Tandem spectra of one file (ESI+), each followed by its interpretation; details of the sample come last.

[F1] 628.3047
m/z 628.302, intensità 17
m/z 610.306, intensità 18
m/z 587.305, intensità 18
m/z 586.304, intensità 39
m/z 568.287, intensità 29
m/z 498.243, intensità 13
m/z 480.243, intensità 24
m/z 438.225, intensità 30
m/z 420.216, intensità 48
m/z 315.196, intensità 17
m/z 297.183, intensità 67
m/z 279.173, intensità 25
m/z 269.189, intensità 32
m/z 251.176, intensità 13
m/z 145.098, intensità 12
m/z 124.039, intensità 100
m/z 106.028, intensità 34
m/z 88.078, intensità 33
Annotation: [M+H]+ of C34H45NO10; a weak lead is C=C1CC(OC(C)=O)C(OC(=O)c2cccnc2)C(C)(C)C=CC(C)C(=O)C2(OC(C)=O)CC(C)C(OC(=O)C(C)C)C2C1O or something close to it. RT 5.6 min.
Peak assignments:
  610.306 C34H44NO9+ loss of H2O
  586.304 C32H44NO9+ loss of C2H2O
  568.287 C32H42NO8+ loss of C2H4O2
  498.243 C28H36NO7+ loss of C6H10O3
  480.243 C28H34NO6+ loss of C6H12O4
  438.225 C26H32NO5+ loss of C8H14O5
  420.216 C26H30NO4+
  315.196 C20H27O3+
  297.183 C20H25O2+
  279.173 C20H23O+
  269.189 C19H25O+
  251.176 C19H23+
  124.039 C6H6NO2+
  106.028 C6H4NO+

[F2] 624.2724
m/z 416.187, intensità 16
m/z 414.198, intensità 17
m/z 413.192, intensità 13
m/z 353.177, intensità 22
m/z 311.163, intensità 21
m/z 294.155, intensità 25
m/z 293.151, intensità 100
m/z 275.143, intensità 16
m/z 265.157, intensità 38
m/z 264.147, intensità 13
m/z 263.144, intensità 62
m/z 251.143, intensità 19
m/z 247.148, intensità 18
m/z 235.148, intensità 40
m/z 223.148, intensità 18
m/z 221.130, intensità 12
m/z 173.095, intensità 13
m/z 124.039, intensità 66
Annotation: Likely formula C34H41NO10 ([M+H]+, ion C34H42NO10+). This scan alone may not settle the call. RT 5.6 min.
Peak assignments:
  311.163 C20H23O3+
  293.151 C20H21O2+
  275.143 C20H19O+
  265.157 C19H21O+
  263.144 C19H19O+
  251.143 C18H19O+
  247.148 C19H19+
  235.148 C18H19+
  223.148 C17H19+
  221.130 C17H17+
  173.095 C12H13O+
  124.039 C6H6NO2+
Structure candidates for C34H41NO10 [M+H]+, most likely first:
  C=C(C)C1C=CC(OC(=O)c2cccnc2)C23COC(C)(C(=O)C4(OC(C)=O)CC(C)C(OC(=O)CC)C4C2OC(=O)CC)C13 (0.08)
  C=C(C)C1C=CC(OC(=O)c2ccccn2)C23COC(C)(C(=O)C4(OC(C)=O)CC(C)C(OC(=O)CC)C4C2OC(=O)CC)C13 (0.05)
  none of these (0.87)

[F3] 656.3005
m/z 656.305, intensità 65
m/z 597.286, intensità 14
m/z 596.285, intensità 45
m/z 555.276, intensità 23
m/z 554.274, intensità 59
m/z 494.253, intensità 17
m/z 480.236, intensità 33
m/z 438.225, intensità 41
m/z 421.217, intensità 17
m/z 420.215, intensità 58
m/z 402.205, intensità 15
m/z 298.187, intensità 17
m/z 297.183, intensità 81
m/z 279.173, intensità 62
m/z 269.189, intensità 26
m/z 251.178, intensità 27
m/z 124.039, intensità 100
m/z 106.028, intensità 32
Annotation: Likely formula C35H45NO11 ([M+H]+, ion C35H46NO11+). This scan alone may not settle the call. RT 5.6 min.
Peak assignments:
  656.305 precursor
  596.285 C33H42NO9+ loss of C2H4O2
  554.274 C31H40NO8+ loss of C4H6O3
  494.253 C29H36NO6+ loss of C6H10O5
  480.236 C28H34NO6+ loss of C7H12O5
  438.225 C26H32NO5+
  420.215 C26H30NO4+
  402.205 C26H28NO3+
  297.183 C20H25O2+
  279.173 C20H23O+
  269.189 C19H25O+
  251.178 C19H23+
  124.039 C6H6NO2+
  106.028 C6H4NO+
Structure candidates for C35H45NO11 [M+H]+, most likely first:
  C=C1CC(OC(C)=O)C(OC(=O)c2cccnc2)C(C)(C)C=CC(C)C(=O)C2(OC(C)=O)CC(C)C(OC(=O)CC)C2C1OC(C)=O (0.33)
  none of these (0.67)

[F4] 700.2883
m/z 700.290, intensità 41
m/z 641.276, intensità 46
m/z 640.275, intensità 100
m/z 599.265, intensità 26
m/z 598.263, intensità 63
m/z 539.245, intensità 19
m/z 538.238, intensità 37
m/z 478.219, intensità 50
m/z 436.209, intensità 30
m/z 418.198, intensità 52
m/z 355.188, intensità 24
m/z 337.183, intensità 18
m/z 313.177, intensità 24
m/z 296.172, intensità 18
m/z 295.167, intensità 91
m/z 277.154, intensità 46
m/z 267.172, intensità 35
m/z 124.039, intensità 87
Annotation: [M+H]+ of C36H45NO13; probably Jatrophane 1, C=C1C(OC(C)=O)CC(OC(=O)c2cccnc2)C(C)(C)C=CC(C)C(=O)C2(OC(C)=O)CC(C)(OC(C)=O)C(OC(C)=O)C2C1OC(C)=O or a near isomer. RT 5.7 min.
Peak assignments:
  700.290 precursor
  640.275 C34H42NO11+ loss of C2H4O2
  598.263 C32H40NO10+ loss of C4H6O3
  538.238 C30H36NO8+ loss of C6H10O5
  478.219 C28H32NO6+
  436.209 C26H30NO5+
  418.198 C26H28NO4+
  355.188 C22H27O4+
  313.177 C20H25O3+
  295.167 C20H23O2+
  267.172 C19H23O+
  124.039 C6H6NO2+
Structure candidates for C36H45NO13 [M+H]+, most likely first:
  Jatrophane 1, C=C1C(OC(C)=O)CC(OC(=O)c2cccnc2)C(C)(C)C=CC(C)C(=O)C2(OC(C)=O)CC(C)(OC(C)=O)C(OC(C)=O)C2C1OC(C)=O (0.10)
  none of these (0.90)

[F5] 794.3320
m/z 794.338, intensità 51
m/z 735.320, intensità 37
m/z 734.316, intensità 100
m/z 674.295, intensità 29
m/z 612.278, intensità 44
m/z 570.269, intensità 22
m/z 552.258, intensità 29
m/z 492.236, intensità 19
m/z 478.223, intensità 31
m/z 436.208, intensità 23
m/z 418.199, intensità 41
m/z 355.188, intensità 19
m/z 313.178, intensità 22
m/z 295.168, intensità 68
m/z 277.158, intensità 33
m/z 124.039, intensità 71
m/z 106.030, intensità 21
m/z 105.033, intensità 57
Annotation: Tentative composition C42H52NO14+. RT 5.7 min.
Peak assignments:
  794.338 precursor
  734.316 C40H48NO12+ loss of C2H4O2
  674.295 C38H44NO10+ loss of C4H8O4
  492.236 C29H34NO6+
  418.199 C26H28NO4+
  355.188 C22H27O4+
  313.178 C20H25O3+
  295.168 C20H23O2+
  277.158 C20H21O+
  124.039 C6H6NO2+
  106.030 C6H4NO+
  105.033 C7H5O+

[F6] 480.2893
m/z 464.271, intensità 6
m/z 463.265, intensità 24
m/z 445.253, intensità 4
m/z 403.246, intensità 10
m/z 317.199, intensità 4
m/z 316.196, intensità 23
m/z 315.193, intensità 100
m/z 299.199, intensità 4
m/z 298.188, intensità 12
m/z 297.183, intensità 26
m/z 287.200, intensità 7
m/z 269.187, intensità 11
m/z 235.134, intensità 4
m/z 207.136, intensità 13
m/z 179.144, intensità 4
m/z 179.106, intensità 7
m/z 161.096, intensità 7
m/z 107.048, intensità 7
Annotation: Likely formula C26H38O7 ([M+NH4]+, ion C26H42NO7+). Class: Prenol lipids. This scan alone may not settle the call. RT 5.8 min.
Peak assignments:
  463.265 C26H39O7+ loss of NH3
  445.253 C26H37O6+ loss of H2O + NH3
  403.246 C24H35O5+ loss of C2H7NO2
  315.193 C20H27O3+ loss of C6H15NO4
  299.199 C20H27O2+ loss of C6H15NO5
  287.200 C19H27O2+ loss of C7H15NO5
  269.187 C19H25O+
  207.136 C13H19O2+
  179.144 C12H19O+
  179.106 C11H15O2+
  161.096 C11H13O+
  107.048 C7H7O+

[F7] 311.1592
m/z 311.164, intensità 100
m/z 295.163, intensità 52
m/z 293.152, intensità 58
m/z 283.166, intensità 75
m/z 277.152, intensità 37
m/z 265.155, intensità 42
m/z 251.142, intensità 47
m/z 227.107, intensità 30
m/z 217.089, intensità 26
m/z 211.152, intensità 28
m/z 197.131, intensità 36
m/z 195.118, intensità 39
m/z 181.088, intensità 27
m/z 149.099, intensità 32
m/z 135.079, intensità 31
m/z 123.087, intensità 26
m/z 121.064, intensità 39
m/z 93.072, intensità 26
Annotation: Neutral losses: CO to 283.166, CH2O2 to 265.155. RT 5.8 min.

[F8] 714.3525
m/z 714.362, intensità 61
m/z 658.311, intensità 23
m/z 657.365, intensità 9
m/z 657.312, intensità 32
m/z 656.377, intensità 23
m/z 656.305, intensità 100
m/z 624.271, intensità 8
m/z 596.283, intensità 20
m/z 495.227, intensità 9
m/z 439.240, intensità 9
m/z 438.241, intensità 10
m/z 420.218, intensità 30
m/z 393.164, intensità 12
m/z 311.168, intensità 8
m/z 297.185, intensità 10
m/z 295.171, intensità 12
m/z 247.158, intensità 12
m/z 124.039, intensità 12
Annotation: Candidate ion formulas, none certain: C35H56NO12S+ (score 0.15, explains 100%). RT 5.8 min.

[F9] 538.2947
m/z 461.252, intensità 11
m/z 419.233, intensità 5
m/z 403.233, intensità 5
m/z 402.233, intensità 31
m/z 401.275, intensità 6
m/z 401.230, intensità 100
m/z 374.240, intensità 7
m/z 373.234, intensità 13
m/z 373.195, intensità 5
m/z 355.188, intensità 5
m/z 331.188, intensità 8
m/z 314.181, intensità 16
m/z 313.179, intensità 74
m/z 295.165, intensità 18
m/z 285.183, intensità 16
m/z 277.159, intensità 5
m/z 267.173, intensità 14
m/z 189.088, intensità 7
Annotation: Tentative composition C28H44NO9+. This scan alone may not settle the call. RT 5.9 min.
Peak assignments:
  461.252 C26H37O7+ loss of C2H7NO2
  401.230 C24H33O5+ loss of C4H11NO4
  373.234 C23H33O4+ loss of C5H11NO5
  331.188 C20H27O4+
  313.179 C20H25O3+
  285.183 C19H25O2+
  277.159 C20H21O+
  267.173 C19H23O+

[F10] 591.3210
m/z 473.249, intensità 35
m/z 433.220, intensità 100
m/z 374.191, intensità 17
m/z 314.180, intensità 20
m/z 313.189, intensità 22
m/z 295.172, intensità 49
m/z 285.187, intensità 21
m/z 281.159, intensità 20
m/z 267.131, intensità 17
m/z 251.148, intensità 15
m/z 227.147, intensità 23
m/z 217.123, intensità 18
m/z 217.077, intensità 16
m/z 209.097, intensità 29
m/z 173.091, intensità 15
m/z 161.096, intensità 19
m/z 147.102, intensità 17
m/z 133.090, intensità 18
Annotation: Tentative composition C31H47N2O9+. Another ion of the same compound would help confirm this. RT 5.9 min.
Peak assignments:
  314.180 C12H28NO8+
  313.189 C19H25N2O2+
  285.187 C19H25O2+
  281.159 C12H25O7+
  251.148 C11H23O6+
  217.123 C14H17O2+
  217.077 C15H9N2+
  209.097 C15H13O+
  173.091 C7H13N2O3+
  161.096 C11H13O+
  147.102 C7H15O3+

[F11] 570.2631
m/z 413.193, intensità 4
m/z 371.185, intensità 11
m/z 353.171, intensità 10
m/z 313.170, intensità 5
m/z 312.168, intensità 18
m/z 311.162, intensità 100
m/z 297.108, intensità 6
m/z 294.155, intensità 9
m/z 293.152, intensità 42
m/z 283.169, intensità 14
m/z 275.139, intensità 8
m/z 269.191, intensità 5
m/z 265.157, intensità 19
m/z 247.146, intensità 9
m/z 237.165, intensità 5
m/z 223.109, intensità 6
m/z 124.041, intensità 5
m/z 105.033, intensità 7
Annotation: Tentative composition C29H41NNaO9+. Another ion of the same compound would help confirm this. RT 6.0 min.
Peak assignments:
  297.108 C16H18NaO4+
  275.139 C18H20NaO+
  269.191 C19H25O+
  237.165 C18H21+
  124.041 C6H6NO2+

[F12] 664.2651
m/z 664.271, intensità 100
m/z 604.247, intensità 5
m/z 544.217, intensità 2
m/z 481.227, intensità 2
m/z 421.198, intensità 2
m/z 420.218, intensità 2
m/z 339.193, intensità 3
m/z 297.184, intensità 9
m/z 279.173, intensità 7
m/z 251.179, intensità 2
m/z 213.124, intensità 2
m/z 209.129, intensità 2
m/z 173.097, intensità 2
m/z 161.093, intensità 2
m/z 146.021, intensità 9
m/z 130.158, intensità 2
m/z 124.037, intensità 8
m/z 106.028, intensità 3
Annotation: Tentative composition C34H43NNaO11+. This scan alone may not settle the call. RT 6.1 min.
Peak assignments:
  664.271 precursor
  604.247 C32H39NNaO9+ loss of C2H4O2
  213.124 C13H18NaO+
  173.097 C12H13O+
  161.093 C9H14NaO+
  146.021 C6H5NNaO2+
  130.158 C8H20N+
  124.037 C4H7NNaO2+
Structure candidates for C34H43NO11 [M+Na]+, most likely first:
  C=C1C(OC(C)=O)CC(OC(=O)c2cccnc2)C(C)(C)C=CC(C)C(=O)C2(OC(C)=O)CC(C)C(OC(C)=O)C2C1OC(C)=O (0.10)
  none of these (0.90)

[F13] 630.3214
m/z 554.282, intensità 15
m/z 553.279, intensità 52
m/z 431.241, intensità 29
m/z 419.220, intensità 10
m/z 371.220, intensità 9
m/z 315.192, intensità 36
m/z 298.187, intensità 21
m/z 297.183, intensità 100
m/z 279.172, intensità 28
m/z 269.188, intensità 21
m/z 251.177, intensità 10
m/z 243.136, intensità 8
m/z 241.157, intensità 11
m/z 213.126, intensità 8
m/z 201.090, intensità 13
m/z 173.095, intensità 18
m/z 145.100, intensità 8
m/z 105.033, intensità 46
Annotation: Likely formula C34H44O10 ([M+NH4]+, ion C34H48NO10+). This scan alone may not settle the call. RT 6.2 min.
Peak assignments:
  553.279 C32H41O8+ loss of C2H7NO2
  431.241 C25H35O6+ loss of C9H13NO4
  419.220 C27H31O4+
  371.220 C23H31O4+
  315.192 C20H27O3+
  297.183 C20H25O2+
  279.172 C20H23O+
  269.188 C19H25O+
  251.177 C19H23+
  243.136 C16H19O2+
  241.157 C17H21O+
  213.126 C15H17O+
  201.090 C13H13O2+
  173.095 C12H13O+
  145.100 C11H13+
  105.033 C7H5O+

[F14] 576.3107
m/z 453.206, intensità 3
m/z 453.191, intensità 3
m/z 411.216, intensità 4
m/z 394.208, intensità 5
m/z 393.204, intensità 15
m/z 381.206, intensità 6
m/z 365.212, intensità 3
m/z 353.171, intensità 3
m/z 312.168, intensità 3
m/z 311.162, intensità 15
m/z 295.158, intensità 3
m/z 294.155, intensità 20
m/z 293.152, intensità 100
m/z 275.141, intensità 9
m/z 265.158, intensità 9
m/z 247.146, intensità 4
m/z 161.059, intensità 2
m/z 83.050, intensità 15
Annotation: [M+NH4]+ of C31H42O9; a weak lead is CC=C(C)C(=O)OCC1(C)C2C3C=C(COC(C)=O)CC4(O)C(=O)C(C)=CC4C3(O)C(C)CC21OC(=O)C(C)C or something close to it. Class: Prenol lipids. RT 6.2 min.
Peak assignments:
  381.206 C24H29O4+ loss of C7H17NO5
  311.162 C20H23O3+
  293.152 C20H21O2+
  275.141 C20H19O+
  265.158 C19H21O+
  83.050 C5H7O+
Structure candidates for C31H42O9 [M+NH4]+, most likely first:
  CC=C(C)C(=O)OCC1(C)C2C3C=C(COC(C)=O)CC4(O)C(=O)C(C)=CC4C3(O)C(C)CC21OC(=O)C(C)C (0.18)
  CC=C(C)C(=O)OC12CC(C)C3(O)C(C=C(COC(C)=O)CC4(O)C(=O)C(C)=CC43)C1C2(C)COC(=O)C(C)C (0.11)
  none of these (0.71)

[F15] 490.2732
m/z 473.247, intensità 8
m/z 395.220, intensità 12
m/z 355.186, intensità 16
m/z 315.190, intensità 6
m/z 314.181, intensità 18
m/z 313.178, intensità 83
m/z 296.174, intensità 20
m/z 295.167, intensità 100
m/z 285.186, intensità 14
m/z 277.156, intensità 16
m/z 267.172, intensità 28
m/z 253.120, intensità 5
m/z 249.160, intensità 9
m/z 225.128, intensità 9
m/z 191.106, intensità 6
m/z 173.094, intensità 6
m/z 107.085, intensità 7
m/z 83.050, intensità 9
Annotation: Candidate ion formulas, none certain: C26H40N3O4S+ (score 0.33, explains 100%); C22H40N3O9+ (score 0.26, explains 95%). RT 6.2 min.

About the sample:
Acquired on: Maxis II q-TOF
Preparation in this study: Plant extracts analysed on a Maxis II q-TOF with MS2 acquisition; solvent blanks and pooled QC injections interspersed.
Run details: run type: pooled QC
Project: Various plant parts
